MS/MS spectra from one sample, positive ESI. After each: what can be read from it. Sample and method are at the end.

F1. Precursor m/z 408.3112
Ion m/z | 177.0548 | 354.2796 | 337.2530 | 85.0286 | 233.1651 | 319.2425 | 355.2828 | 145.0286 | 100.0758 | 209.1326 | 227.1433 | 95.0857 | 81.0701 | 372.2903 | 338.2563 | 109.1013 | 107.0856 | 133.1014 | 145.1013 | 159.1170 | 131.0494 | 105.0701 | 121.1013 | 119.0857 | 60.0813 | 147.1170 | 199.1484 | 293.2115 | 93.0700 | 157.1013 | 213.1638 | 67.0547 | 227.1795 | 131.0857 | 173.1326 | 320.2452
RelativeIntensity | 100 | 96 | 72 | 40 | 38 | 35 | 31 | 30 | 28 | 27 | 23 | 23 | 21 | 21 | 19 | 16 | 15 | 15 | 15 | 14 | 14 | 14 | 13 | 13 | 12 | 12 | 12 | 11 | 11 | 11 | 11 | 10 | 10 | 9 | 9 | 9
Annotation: Ion formula probably C24H42NO4+. (p = 0.53). Eluted at 226 s.
Chance of each structure: CC(CCC(N)=O)C1CCC2C3C(O)CC4CC(O)CCC4(C)C3CC(O)C12C as [M+H]+, p=11%; Apocholic acid, CC(CCC(=O)O)C1CCC2=C3CCC4CC(O)CCC4(C)C3CC(O)C21C as [M+NH4]+, p=8%; other, p=81%
Annotated peaks: 372.2903 C24H38NO2+ (loss of 2 H2O); 354.2796 C24H36NO+ (loss of 3 H2O); 337.2530 C24H33O+ (loss of H9NO3); 319.2425 C24H31+ (loss of H11NO4); 293.2115 C18H29O3+; 213.1638 C16H21+; 209.1326 C16H17+; 199.1484 C15H19+; 177.0548 C10H9O3+; 173.1326 C13H17+; 159.1170 C12H15+; 157.1013 C12H13+; 147.1170 C11H15+; 145.1013 C11H13+; 145.0286 C9H5O2+; 133.1014 C10H13+; 131.0857 C10H11+; 131.0494 C9H7O+; 121.1013 C9H13+; 119.0857 C9H11+; 109.1013 C8H13+; 107.0856 C8H11+; 105.0701 C8H9+; 100.0758 C5H10NO+; 95.0857 C7H11+; 93.0700 C7H9+; 85.0286 C4H5O2+; 81.0701 C6H9+; 67.0547 C5H7+; 60.0813 C3H10N+

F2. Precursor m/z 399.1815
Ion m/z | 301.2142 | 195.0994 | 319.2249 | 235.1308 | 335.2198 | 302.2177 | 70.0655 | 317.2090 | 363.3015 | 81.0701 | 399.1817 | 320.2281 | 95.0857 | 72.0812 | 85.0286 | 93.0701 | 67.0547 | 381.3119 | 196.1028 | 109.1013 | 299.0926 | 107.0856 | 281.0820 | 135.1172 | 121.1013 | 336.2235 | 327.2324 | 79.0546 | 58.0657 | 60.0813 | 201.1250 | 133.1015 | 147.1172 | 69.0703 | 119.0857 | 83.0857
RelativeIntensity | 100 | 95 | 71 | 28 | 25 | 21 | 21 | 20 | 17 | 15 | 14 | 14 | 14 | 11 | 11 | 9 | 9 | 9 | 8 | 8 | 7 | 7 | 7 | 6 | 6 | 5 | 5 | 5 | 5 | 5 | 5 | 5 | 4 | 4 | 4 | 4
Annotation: Neutral losses: SO3 to 319.2249. By mass alone: 135.1172 C10H15+, 121.1013 C9H13+, 109.1013 C8H13+, 107.0856 C8H11+, 95.0857 C7H11+, 93.0701 C7H9+, 85.0286 C4H5O2+, 81.0701 C6H9+, 72.0812 C4H10N+, 70.0655 C4H8N+, 67.0547 C5H7+. Often a marker: 70.0655 (proline immonium); isomers are possible. Eluted at 227 s.

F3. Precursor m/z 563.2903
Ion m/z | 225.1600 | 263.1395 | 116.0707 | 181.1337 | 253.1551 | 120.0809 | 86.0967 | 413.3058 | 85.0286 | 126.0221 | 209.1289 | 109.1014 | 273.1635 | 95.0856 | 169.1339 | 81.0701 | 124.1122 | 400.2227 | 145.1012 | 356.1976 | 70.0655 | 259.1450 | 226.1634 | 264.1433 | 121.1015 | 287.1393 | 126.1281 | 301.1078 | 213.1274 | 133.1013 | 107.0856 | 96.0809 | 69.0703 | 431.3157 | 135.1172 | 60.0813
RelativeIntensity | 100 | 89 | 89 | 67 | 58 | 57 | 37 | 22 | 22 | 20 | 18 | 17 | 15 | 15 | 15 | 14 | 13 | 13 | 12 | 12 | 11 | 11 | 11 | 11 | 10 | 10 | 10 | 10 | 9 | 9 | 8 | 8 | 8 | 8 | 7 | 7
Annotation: Ion C28H43N4O6S+, likely [M+H]+ of C28H42N4O6S; structure open. A better scan would help confirm this. (p = 0.80). Eluted at 228 s.
Annotated peaks: 400.2227 C22H30N3O4+; 356.1976 C20H26N3O3+; 301.1078 C17H17O5+; 263.1395 C14H19N2O3+; 259.1450 C15H19N2O2+; 253.1551 C13H21N2O3+; 225.1600 C12H21N2O2+; 213.1274 C15H17O+; 209.1289 C11H17N2O2+; 181.1337 C10H17N2O+; 169.1339 C9H17N2O+; 145.1012 C11H13+; 135.1172 C10H15+; 133.1013 C10H13+; 126.1281 C8H16N+; 126.0221 C2H8NO3S+; 124.1122 C8H14N+; 121.1015 C9H13+; 120.0809 C8H10N+; 116.0707 C5H10NO2+; 109.1014 C8H13+; 107.0856 C8H11+; 96.0809 C6H10N+; 95.0856 C7H11+; 86.0967 C5H12N+; 85.0286 C4H5O2+; 81.0701 C6H9+; 70.0655 C4H8N+; 69.0703 C5H9+; 60.0813 C3H10N+

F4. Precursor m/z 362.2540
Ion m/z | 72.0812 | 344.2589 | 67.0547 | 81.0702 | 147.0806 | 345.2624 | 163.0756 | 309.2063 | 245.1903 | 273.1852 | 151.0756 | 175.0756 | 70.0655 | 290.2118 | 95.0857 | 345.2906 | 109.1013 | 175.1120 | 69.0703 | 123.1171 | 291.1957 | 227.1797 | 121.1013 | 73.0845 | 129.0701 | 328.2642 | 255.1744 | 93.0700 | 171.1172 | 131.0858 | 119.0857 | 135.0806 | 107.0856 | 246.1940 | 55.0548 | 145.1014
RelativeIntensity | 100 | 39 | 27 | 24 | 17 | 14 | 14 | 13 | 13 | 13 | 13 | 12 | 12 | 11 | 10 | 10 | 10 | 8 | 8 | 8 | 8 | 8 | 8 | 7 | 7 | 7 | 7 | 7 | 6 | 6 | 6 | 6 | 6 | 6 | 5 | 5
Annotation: Ion formula probably C18H36NO6+. (p = 0.53). Eluted at 230 s.
Annotated peaks: 309.2063 C18H29O4+ (loss of 2 H2O + NH3); 291.1957 C18H27O3+ (loss of H9NO3); 290.2118 C18H28NO2+ (loss of H8O4); 273.1852 C18H25O2+ (loss of H11NO4); 245.1903 C17H25O+; 227.1797 C17H23+; 175.1120 C12H15O+; 175.0756 C11H11O2+; 171.1172 C13H15+; 163.0756 C10H11O2+; 151.0756 C9H11O2+; 147.0806 C10H11O+; 145.1014 C11H13+; 135.0806 C9H11O+; 131.0858 C10H11+; 129.0701 C10H9+; 123.1171 C9H15+; 121.1013 C9H13+; 119.0857 C9H11+; 109.1013 C8H13+; 107.0856 C8H11+; 95.0857 C7H11+; 93.0700 C7H9+; 81.0702 C6H9+; 69.0703 C5H9+; 67.0547 C5H7+; 55.0548 C4H7+

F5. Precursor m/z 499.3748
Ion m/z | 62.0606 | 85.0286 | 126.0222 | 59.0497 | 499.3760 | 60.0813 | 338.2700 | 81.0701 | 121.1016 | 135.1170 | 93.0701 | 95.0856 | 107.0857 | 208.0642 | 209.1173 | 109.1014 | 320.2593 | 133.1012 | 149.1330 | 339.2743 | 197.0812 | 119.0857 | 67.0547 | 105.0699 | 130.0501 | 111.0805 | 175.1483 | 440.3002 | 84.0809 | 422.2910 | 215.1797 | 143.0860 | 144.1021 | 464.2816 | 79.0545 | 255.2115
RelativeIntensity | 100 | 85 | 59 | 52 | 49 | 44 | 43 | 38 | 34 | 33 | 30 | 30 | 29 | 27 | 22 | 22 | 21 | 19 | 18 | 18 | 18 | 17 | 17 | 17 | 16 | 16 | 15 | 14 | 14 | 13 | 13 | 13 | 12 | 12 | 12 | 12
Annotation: Ion formula probably C27H51N2O6+. Another ion of the same compound would help confirm this. (p = 0.54). Eluted at 231 s.
Annotated peaks: 499.3760 C27H51N2O6+ (precursor); 440.3002 C24H42NO6+ (loss of C3H9N); 422.2910 C24H40NO5+ (loss of C3H11NO); 338.2700 C20H36NO3+; 320.2593 C20H34NO2+; 255.2115 C19H27+; 215.1797 C16H23+; 209.1173 C12H17O3+; 197.0812 C10H13O4+; 175.1483 C13H19+; 149.1330 C11H17+; 144.1021 C7H14NO2+; 143.0860 C11H11+; 135.1170 C10H15+; 133.1012 C10H13+; 130.0501 C5H8NO3+; 121.1016 C9H13+; 119.0857 C9H11+; 111.0805 C7H11O+; 109.1014 C8H13+; 107.0857 C8H11+; 105.0699 C8H9+; 95.0856 C7H11+; 93.0701 C7H9+; 85.0286 C4H5O2+; 84.0809 C5H10N+; 81.0701 C6H9+; 79.0545 C6H7+; 67.0547 C5H7+; 62.0606 C2H8NO+; 60.0813 C3H10N+; 59.0497 C3H7O+

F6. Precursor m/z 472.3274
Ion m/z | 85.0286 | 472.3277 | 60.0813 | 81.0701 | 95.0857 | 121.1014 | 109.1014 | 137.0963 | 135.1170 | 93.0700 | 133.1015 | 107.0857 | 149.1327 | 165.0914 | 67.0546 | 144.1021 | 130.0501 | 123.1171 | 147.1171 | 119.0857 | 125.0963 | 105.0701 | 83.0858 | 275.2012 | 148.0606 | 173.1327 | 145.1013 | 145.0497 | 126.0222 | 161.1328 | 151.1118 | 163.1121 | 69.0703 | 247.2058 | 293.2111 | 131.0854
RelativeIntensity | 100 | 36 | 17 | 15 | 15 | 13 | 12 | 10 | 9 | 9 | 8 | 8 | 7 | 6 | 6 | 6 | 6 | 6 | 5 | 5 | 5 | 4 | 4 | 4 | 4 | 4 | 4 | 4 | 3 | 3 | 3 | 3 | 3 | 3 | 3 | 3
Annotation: Ion C25H46NO7+, likely [M+H]+ of C25H45NO7; structure open. (p = 0.93). Eluted at 233 s.
Annotated peaks: 472.3277 C25H46NO7+ (precursor); 165.0914 C10H13O2+; 149.1327 C11H17+; 147.1171 C11H15+; 144.1021 C7H14NO2+; 137.0963 C9H13O+; 135.1170 C10H15+; 133.1015 C10H13+; 130.0501 C5H8NO3+; 125.0963 C8H13O+; 123.1171 C9H15+; 121.1014 C9H13+; 119.0857 C9H11+; 109.1014 C8H13+; 107.0857 C8H11+; 105.0701 C8H9+; 95.0857 C7H11+; 93.0700 C7H9+; 85.0286 C4H5O2+; 83.0858 C6H11+; 81.0701 C6H9+; 67.0546 C5H7+; 60.0813 C3H10N+

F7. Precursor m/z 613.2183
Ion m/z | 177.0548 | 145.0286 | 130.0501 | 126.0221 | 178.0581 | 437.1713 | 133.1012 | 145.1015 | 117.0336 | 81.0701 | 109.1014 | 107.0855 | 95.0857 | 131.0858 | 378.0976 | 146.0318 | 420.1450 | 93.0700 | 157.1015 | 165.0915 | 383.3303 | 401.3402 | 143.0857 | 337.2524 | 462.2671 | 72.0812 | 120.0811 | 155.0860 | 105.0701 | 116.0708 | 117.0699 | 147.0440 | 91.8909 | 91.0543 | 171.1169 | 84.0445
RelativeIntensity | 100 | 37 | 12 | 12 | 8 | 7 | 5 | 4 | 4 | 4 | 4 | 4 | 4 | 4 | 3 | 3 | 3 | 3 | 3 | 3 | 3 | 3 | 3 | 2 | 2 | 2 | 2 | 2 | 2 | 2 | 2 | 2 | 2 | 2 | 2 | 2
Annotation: Candidate ion formulas, none certain: C26H37N4O11S+, score 0.11. By mass alone: 130.0501 C5H8NO3+. Eluted at 235 s.

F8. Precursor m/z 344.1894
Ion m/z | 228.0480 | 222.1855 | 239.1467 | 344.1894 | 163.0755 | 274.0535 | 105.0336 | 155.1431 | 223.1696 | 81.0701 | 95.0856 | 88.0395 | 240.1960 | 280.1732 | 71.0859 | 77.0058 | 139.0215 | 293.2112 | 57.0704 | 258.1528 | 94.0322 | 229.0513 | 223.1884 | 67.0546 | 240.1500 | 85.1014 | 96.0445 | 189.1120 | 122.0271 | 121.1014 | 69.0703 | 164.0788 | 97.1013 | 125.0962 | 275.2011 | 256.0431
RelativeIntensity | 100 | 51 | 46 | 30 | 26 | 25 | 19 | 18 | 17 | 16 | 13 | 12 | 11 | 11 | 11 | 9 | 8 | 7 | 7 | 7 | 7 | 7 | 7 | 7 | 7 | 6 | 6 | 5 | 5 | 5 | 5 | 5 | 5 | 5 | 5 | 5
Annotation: Ion C17H30NO4S+, likely [M+H]+ of C17H29NO4S; structure open. A better scan would help confirm this. (p = 0.77). Eluted at 239 s.
Annotated peaks: 344.1894 C17H30NO4S+ (precursor); 280.1732 C16H26NOS+ (loss of CH2O2 + H2O); 258.1528 C13H24NO2S+ (loss of C4H6O2); 240.1960 C14H26NO2+; 239.1467 C14H23OS+; 223.1696 C14H23O2+; 222.1855 C14H24NO+; 189.1120 C9H17O4+; 163.0755 C10H11O2+; 155.1431 C10H19O+; 139.0215 C7H7OS+; 125.0962 C8H13O+; 122.0271 C3H8NO2S+; 121.1014 C9H13+; 105.0336 C7H5O+; 97.1013 C7H13+; 96.0445 C5H6NO+; 95.0856 C7H11+; 94.0322 C2H8NOS+; 88.0395 C3H6NO2+; 85.1014 C6H13+; 81.0701 C6H9+; 77.0058 C2H5OS+; 71.0859 C5H11+; 69.0703 C5H9+; 67.0546 C5H7+; 57.0704 C4H9+

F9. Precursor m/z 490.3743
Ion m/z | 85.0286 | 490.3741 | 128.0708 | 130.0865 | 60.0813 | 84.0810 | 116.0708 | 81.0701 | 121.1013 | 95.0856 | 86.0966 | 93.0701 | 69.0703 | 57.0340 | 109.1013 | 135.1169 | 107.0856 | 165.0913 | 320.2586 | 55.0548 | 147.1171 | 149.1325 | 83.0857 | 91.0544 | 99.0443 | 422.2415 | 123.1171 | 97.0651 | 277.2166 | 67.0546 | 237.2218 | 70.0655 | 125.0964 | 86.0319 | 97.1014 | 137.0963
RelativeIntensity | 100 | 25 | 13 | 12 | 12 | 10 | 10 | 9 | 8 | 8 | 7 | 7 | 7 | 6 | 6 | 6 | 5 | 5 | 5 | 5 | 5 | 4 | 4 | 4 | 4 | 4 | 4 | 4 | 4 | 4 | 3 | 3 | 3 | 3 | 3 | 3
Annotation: Ion formula probably C26H52NO7+. A better scan would help confirm this. (p = 0.75). Eluted at 240 s.
Annotated peaks: 490.3741 C26H52NO7+ (precursor); 165.0913 C10H13O2+; 149.1325 C11H17+; 147.1171 C11H15+; 135.1169 C10H15+; 130.0865 C6H12NO2+; 128.0708 C6H10NO2+; 121.1013 C9H13+; 116.0708 C5H10NO2+; 109.1013 C8H13+; 107.0856 C8H11+; 99.0443 C5H7O2+; 95.0856 C7H11+; 93.0701 C7H9+; 91.0544 C7H7+; 86.0966 C5H12N+; 85.0286 C4H5O2+; 84.0810 C5H10N+; 83.0857 C6H11+; 81.0701 C6H9+; 69.0703 C5H9+; 60.0813 C3H10N+; 57.0340 C3H5O+; 55.0548 C4H7+

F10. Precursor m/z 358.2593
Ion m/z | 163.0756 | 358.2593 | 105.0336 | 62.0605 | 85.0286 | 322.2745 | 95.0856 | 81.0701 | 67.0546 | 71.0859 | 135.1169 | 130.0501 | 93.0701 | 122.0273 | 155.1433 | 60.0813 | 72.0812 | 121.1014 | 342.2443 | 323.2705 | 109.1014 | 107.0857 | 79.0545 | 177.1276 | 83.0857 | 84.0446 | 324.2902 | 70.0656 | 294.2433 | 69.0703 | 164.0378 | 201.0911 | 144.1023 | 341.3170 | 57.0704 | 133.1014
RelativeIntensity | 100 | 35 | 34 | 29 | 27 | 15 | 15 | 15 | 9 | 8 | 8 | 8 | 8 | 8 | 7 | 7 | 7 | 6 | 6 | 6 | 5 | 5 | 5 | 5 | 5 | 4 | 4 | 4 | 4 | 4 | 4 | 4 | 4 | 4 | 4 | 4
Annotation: Ion formula probably C19H36NO5+. (p = 0.78). Eluted at 241 s.
Annotated peaks: 358.2593 C19H36NO5+ (precursor); 294.2433 C18H32NO2+ (loss of CH2O2 + H2O); 177.1276 C12H17O+; 163.0756 C10H11O2+; 155.1433 C10H19O+; 135.1169 C10H15+; 130.0501 C5H8NO3+; 121.1014 C9H13+; 109.1014 C8H13+; 107.0857 C8H11+; 105.0336 C7H5O+; 95.0856 C7H11+; 93.0701 C7H9+; 85.0286 C4H5O2+; 84.0446 C4H6NO+; 83.0857 C6H11+; 81.0701 C6H9+; 79.0545 C6H7+; 72.0812 C4H10N+; 71.0859 C5H11+; 70.0656 C4H8N+; 69.0703 C5H9+; 67.0546 C5H7+; 62.0605 C2H8NO+; 60.0813 C3H10N+

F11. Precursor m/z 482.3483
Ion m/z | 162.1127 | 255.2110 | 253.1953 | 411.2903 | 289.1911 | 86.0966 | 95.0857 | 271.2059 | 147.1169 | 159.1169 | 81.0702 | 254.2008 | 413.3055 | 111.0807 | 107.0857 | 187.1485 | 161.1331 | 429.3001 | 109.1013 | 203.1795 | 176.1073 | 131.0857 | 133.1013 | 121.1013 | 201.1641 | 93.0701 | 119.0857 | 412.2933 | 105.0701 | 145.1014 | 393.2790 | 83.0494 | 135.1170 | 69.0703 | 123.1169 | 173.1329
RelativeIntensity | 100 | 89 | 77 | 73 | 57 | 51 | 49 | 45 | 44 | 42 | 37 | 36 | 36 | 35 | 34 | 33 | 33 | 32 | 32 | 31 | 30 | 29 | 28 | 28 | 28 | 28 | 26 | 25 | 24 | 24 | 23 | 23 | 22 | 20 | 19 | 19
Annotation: Ion formula probably C27H48NO6+. Another ion of the same compound would help confirm this. (p = 0.67). Eluted at 244 s.
Annotated peaks: 429.3001 C27H41O4+ (loss of 2 H2O + NH3); 411.2903 C27H39O3+ (loss of H9NO3); 393.2790 C27H37O2+ (loss of H11NO4); 255.2110 C19H27+; 253.1953 C19H25+; 203.1795 C15H23+; 201.1641 C15H21+; 187.1485 C14H19+; 176.1073 C11H14NO+; 173.1329 C13H17+; 162.1127 C7H16NO3+; 161.1331 C12H17+; 159.1169 C12H15+; 147.1169 C11H15+; 145.1014 C11H13+; 135.1170 C10H15+; 133.1013 C10H13+; 131.0857 C10H11+; 123.1169 C9H15+; 121.1013 C9H13+; 119.0857 C9H11+; 111.0807 C7H11O+; 109.1013 C8H13+; 107.0857 C8H11+; 105.0701 C8H9+; 95.0857 C7H11+; 93.0701 C7H9+; 86.0966 C5H12N+; 83.0494 C5H7O+; 81.0702 C6H9+; 69.0703 C5H9+

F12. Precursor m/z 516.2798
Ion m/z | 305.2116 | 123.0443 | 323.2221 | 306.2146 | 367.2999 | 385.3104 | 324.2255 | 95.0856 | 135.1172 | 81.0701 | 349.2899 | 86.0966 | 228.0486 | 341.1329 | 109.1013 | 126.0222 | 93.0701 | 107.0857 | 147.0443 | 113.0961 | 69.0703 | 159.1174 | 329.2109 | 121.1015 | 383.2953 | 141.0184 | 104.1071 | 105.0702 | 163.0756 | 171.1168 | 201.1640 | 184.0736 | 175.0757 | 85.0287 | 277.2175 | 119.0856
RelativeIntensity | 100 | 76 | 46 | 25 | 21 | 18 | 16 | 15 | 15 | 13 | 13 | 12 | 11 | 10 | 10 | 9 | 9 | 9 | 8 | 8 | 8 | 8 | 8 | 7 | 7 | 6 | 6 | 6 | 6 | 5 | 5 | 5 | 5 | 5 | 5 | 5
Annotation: Ion C25H42NO10+, likely [M+NH4]+ of C25H38O10; structure open. A better scan would help confirm this. (p = 0.87). Eluted at 245 s.
Annotated peaks: 323.2221 C19H31O4+; 305.2116 C19H29O3+; 277.2175 C18H29O2+; 201.1640 C15H21+; 175.0757 C11H11O2+; 171.1168 C13H15+; 163.0756 C10H11O2+; 159.1174 C12H15+; 147.0443 C9H7O2+; 141.0184 C6H5O4+; 135.1172 C10H15+; 123.0443 C7H7O2+; 121.1015 C9H13+; 119.0856 C9H11+; 113.0961 C7H13O+; 109.1013 C8H13+; 107.0857 C8H11+; 105.0702 C8H9+; 95.0856 C7H11+; 93.0701 C7H9+; 85.0287 C4H5O2+; 81.0701 C6H9+; 69.0703 C5H9+

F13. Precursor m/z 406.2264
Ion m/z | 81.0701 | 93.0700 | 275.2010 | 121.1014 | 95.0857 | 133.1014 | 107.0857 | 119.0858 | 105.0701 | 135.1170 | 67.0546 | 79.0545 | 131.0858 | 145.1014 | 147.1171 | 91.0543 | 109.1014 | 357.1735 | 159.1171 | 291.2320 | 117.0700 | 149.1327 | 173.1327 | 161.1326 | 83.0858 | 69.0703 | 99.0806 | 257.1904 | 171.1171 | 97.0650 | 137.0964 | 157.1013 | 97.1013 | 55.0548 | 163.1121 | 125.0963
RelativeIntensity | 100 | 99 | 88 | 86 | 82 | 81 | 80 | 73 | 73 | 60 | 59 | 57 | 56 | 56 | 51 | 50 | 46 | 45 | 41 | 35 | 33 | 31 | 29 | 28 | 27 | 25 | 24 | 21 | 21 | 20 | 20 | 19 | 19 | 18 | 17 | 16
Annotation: Candidate ion formulas, none certain: C19H36NO6S+, score 0.48. By mass alone: 173.1327 C13H17+, 171.1171 C13H15+, 163.1121 C11H15O+, 161.1326 C12H17+, 159.1171 C12H15+, 157.1013 C12H13+, 149.1327 C11H17+, 147.1171 C11H15+, 145.1014 C11H13+, 137.0964 C9H13O+, 135.1170 C10H15+, 133.1014 C10H13+, 131.0858 C10H11+, 125.0963 C8H13O+, 121.1014 C9H13+, 119.0858 C9H11+, 117.0700 C9H9+, 109.1014 C8H13+, 107.0857 C8H11+, 105.0701 C8H9+, 99.0806 C6H11O+, 97.1013 C7H13+, 97.0650 C6H9O+, 95.0857 C7H11+, 93.0700 C7H9+, 91.0543 C7H7+, 83.0858 C6H11+, 81.0701 C6H9+, 79.0545 C6H7+, 69.0703 C5H9+, 67.0546 C5H7+. Often a marker: 91.0543 (benzyl or tropylium); isomers are possible. Eluted at 248 s.

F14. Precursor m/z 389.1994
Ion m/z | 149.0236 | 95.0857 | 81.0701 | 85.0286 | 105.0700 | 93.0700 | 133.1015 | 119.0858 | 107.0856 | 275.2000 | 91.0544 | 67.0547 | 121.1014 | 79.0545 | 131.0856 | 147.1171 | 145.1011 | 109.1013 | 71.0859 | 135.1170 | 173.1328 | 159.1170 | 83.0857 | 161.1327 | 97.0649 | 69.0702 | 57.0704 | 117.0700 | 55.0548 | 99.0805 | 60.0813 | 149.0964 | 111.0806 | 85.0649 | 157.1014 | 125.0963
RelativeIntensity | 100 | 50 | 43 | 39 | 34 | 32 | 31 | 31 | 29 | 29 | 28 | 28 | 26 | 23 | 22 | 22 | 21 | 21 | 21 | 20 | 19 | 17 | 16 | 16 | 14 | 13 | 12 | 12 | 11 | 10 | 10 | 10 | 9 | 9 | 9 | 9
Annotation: Candidate ion formulas, none certain: C19H33O6S+, score 0.11. By mass alone: 173.1328 C13H17+, 161.1327 C12H17+, 159.1170 C12H15+, 157.1014 C12H13+, 149.0964 C10H13O+, 147.1171 C11H15+, 145.1011 C11H13+, 135.1170 C10H15+, 133.1015 C10H13+, 131.0856 C10H11+, 125.0963 C8H13O+, 121.1014 C9H13+, 119.0858 C9H11+, 117.0700 C9H9+, 111.0806 C7H11O+, 109.1013 C8H13+, 107.0856 C8H11+, 105.0700 C8H9+, 99.0805 C6H11O+, 97.0649 C6H9O+, 95.0857 C7H11+, 93.0700 C7H9+, 91.0544 C7H7+, 85.0649 C5H9O+, 85.0286 C4H5O2+, 83.0857 C6H11+, 81.0701 C6H9+, 79.0545 C6H7+, 71.0859 C5H11+, 69.0702 C5H9+, 67.0547 C5H7+, 60.0813 C3H10N+, 57.0704 C4H9+, 55.0548 C4H7+. Often a marker: 91.0544 (benzyl or tropylium), 85.0286 (the acylcarnitine marker); isomers are possible. Eluted at 249 s.

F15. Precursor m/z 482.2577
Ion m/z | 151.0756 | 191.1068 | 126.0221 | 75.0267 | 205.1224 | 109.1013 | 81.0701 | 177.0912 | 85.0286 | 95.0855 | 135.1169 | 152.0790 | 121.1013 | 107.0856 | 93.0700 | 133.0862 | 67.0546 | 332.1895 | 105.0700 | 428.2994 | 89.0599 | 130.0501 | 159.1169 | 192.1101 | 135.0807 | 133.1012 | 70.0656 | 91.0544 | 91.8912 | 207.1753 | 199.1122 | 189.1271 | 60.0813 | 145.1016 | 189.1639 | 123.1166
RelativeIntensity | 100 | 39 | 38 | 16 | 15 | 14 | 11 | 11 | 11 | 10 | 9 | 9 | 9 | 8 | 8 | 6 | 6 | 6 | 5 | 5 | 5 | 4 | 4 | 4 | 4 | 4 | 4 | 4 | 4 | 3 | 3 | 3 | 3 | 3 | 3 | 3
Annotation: Ion C25H40NO6S+, likely [M+H]+ of C25H39NO6S; structure open. (p = 0.77). Eluted at 254 s.
Chance of each structure for C25H39NO6S [M+H]+: CC(=CCCC1(C)CCc2cc(O)c(C)c(C)c2O1)CCCC(C)C(=O)NCCS(=O)(=O)O (in silico), p=15%; other, p=85%
Annotated peaks: 332.1895 C16H30NO4S+; 205.1224 C13H17O2+; 191.1068 C12H15O2+; 177.0912 C11H13O2+; 159.1169 C12H15+; 151.0756 C9H11O2+; 135.1169 C10H15+; 130.0501 C5H8NO3+; 126.0221 C2H8NO3S+; 121.1013 C9H13+; 109.1013 C8H13+; 107.0856 C8H11+; 105.0700 C8H9+; 95.0855 C7H11+; 93.0700 C7H9+; 85.0286 C4H5O2+; 81.0701 C6H9+; 75.0267 C3H7S+; 67.0546 C5H7+

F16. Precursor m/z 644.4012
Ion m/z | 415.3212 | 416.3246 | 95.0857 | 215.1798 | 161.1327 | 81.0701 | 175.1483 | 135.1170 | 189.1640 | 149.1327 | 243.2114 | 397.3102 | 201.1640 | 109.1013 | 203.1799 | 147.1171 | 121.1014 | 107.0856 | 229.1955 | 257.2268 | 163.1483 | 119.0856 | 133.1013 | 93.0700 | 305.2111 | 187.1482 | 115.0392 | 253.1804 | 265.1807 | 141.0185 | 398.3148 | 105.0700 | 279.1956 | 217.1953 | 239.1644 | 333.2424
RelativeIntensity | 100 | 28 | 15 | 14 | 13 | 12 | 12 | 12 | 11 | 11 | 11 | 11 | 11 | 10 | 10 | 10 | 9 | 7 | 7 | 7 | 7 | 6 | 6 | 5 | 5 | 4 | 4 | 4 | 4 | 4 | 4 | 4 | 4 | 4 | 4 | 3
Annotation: Ion C33H58NO11+, likely [M+NH4]+ of C33H54O11; structure open. (p = 0.88). Eluted at 256 s.
Annotated peaks: 415.3212 C27H43O3+; 305.2111 C19H29O3+; 265.1807 C16H25O3+; 257.2268 C19H29+; 253.1804 C15H25O3+; 243.2114 C18H27+; 229.1955 C17H25+; 215.1798 C16H23+; 203.1799 C15H23+; 201.1640 C15H21+; 189.1640 C14H21+; 187.1482 C14H19+; 175.1483 C13H19+; 163.1483 C12H19+; 161.1327 C12H17+; 149.1327 C11H17+; 147.1171 C11H15+; 141.0185 C6H5O4+; 135.1170 C10H15+; 133.1013 C10H13+; 121.1014 C9H13+; 119.0856 C9H11+; 115.0392 C5H7O3+; 109.1013 C8H13+; 107.0856 C8H11+; 95.0857 C7H11+; 93.0700 C7H9+; 81.0701 C6H9+

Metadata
Species: Mus musculus
Acquired on: Q Exactive
Method: C18 positive mode DDA Q Exactive
Material: feces
Study: Maternal Infant Mouse Antibiotics
Accession: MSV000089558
